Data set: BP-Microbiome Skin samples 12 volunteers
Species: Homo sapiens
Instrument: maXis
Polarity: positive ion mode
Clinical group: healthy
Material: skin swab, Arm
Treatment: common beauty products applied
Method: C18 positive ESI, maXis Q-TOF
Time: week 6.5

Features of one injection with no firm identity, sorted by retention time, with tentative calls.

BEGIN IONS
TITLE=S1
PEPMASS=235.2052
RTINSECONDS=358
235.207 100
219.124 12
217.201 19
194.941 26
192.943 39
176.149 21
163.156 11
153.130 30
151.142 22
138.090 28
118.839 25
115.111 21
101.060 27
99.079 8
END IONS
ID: Ion formula probably C16H27O+. A better scan would help confirm this. Much of the strong signal is not assigned to this ion.

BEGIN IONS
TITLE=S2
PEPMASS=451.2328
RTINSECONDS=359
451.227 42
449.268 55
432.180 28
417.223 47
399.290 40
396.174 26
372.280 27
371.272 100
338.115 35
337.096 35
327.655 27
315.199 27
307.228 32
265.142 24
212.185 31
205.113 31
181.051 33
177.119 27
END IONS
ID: Ion formula probably C19H40NaO8S+. Another ion of the same compound would help confirm this. Much of the strong signal is not assigned to this ion.

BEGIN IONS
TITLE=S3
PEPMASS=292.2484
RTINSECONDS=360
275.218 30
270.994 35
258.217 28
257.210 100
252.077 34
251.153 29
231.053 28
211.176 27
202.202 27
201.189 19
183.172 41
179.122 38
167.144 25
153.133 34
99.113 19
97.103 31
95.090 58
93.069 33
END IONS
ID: Probably MG 12:0, C15H30O4, as [M+NH4]+. Much of the strong signal is not assigned to this ion.

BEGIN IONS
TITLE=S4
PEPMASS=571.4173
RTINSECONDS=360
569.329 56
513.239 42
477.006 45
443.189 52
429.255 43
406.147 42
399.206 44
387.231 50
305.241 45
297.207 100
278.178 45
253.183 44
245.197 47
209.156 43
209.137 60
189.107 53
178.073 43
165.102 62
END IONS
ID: Ion formula probably C30H60NaO8+. Another ion of the same compound would help confirm this. Much of the strong signal is not assigned to this ion.

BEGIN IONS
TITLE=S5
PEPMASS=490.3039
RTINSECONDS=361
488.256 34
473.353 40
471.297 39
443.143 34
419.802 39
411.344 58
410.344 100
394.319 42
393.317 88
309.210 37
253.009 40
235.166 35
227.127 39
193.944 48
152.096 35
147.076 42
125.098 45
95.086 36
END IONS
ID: The ion is C21H48NO9S+. A better scan would help confirm this. Much of the strong signal is not assigned to this ion.

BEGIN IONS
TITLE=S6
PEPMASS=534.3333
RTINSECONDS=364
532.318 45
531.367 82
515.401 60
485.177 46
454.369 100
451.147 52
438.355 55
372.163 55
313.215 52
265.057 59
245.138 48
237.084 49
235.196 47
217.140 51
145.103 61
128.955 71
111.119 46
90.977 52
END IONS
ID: Ion formula probably C23H52NO10S+. A better scan would help confirm this.

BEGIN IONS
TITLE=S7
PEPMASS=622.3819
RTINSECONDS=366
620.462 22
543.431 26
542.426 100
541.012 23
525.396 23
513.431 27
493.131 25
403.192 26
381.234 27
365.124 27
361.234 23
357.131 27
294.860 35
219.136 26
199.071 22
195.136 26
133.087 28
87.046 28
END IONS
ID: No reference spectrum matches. No confident formula. Mass differences fit SO3 to 542.426.

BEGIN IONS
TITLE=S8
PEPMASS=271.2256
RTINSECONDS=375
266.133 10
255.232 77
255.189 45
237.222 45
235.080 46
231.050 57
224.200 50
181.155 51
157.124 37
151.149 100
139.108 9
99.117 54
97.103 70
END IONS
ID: Ion formula probably C16H31O3+. A better scan would help confirm this.

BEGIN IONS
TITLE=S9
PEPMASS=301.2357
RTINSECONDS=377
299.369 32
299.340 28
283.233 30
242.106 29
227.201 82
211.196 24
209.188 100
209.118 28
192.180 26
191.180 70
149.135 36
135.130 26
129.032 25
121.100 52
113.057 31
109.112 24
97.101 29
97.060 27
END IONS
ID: A weak lead: MG 14:1, C17H32O4, [M+H]+. Much of the strong signal is not assigned to this ion.

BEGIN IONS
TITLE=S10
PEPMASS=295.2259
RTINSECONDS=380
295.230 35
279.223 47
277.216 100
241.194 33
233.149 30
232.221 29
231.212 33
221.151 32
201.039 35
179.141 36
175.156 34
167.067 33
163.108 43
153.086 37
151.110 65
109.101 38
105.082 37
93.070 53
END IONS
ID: The ion is C18H31O3+. Much of the strong signal is not assigned to this ion.

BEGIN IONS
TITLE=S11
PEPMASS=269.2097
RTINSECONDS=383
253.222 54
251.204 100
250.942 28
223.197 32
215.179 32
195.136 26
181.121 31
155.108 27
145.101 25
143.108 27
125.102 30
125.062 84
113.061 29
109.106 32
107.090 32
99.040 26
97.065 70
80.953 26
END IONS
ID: Ion formula probably C16H29O3+. A better scan would help confirm this. Much of the strong signal is not assigned to this ion.

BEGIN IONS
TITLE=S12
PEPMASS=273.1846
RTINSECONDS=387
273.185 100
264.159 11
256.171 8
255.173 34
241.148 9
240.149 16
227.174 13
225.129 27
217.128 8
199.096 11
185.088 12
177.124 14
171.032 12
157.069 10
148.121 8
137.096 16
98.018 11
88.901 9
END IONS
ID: Ion formula probably C18H25O2+.

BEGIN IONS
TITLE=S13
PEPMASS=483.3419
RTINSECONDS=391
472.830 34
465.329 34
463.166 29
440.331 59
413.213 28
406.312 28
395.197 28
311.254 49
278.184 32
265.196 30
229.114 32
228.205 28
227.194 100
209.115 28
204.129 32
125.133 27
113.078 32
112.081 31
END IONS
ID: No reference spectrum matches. No confident formula. Mass differences fit H2O to 465.329. Small ions: 125.133 C9H17+.

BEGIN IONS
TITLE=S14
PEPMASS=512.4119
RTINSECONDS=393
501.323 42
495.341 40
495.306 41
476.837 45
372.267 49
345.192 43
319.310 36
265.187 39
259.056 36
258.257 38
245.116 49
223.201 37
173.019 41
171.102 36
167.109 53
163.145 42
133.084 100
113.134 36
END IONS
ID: Ion formula probably C26H58NO8+. A better scan would help confirm this. Much of the strong signal is not assigned to this ion.

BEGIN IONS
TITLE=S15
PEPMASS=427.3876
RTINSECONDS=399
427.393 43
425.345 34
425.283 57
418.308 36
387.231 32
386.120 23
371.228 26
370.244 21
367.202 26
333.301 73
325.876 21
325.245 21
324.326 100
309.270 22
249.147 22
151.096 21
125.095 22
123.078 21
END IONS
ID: The ion is C25H51N2O3+. A better scan would help confirm this. Much of the strong signal is not assigned to this ion.

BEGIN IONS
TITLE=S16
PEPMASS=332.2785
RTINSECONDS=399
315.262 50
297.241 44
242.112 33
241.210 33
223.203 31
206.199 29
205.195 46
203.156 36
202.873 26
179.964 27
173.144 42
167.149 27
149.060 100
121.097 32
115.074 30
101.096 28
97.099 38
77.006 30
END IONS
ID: Ion formula probably C18H38NO4+. A better scan would help confirm this. Much of the strong signal is not assigned to this ion.

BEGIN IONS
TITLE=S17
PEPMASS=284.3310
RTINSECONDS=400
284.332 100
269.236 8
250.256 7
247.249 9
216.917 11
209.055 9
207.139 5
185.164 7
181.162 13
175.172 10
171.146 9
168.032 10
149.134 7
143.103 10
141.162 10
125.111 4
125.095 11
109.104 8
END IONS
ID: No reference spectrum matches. No confident formula. Small ions: 141.162 C10H21+.

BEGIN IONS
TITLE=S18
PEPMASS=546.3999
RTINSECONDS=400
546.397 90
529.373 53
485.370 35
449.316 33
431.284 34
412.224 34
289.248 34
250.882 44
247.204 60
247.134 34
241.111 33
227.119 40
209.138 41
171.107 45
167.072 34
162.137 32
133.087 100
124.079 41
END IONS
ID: Ion formula probably C29H56NO8+.

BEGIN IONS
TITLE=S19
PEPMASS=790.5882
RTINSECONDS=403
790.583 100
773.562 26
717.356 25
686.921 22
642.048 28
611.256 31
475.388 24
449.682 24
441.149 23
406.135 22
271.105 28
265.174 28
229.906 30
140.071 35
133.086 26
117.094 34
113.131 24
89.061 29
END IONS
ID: Ion formula probably C39H84NO14+. This spectrum alone may not be enough to confirm it. Much of the strong signal is not assigned to this ion.

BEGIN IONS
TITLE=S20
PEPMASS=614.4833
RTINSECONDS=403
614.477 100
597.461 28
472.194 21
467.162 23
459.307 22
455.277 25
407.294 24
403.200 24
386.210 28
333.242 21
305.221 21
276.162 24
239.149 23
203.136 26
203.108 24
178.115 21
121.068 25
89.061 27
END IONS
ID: The ion is C31H68NO10+. A better scan would help confirm this. Much of the strong signal is not assigned to this ion.

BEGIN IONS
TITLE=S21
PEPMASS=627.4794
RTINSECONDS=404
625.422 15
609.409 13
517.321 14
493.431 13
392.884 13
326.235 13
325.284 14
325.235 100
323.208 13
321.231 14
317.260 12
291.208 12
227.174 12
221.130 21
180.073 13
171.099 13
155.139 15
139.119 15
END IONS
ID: Ion formula probably C34H68NaO8+. Another ion of the same compound would help confirm this. Much of the strong signal is not assigned to this ion.

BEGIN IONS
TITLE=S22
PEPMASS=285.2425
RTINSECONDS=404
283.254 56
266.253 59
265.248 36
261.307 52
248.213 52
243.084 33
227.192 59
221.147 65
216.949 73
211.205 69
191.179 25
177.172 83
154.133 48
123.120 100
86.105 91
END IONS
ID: Ion formula probably C17H33O3+. Another ion of the same compound would help confirm this.

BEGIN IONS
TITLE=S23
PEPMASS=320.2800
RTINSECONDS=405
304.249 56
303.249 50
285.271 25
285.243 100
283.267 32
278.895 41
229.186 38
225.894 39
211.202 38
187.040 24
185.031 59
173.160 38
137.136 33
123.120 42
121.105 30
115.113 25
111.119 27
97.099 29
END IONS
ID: Ion formula probably C17H38NO4+. Much of the strong signal is not assigned to this ion.

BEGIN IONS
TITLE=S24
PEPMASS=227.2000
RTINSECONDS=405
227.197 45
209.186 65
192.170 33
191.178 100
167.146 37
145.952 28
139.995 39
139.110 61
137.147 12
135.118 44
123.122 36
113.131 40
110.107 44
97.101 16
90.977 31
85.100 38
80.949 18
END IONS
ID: Likely formula C14H26O2 ([M+H]+, ion C14H27O2+). Much of the strong signal is not assigned to this ion.

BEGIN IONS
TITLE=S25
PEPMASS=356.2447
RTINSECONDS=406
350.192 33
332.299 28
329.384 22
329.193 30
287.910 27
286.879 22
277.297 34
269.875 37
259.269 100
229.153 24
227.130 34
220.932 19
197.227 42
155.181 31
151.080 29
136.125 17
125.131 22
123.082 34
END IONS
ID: Ion formula probably C19H34NO5+. A better scan would help confirm this. Much of the strong signal is not assigned to this ion.
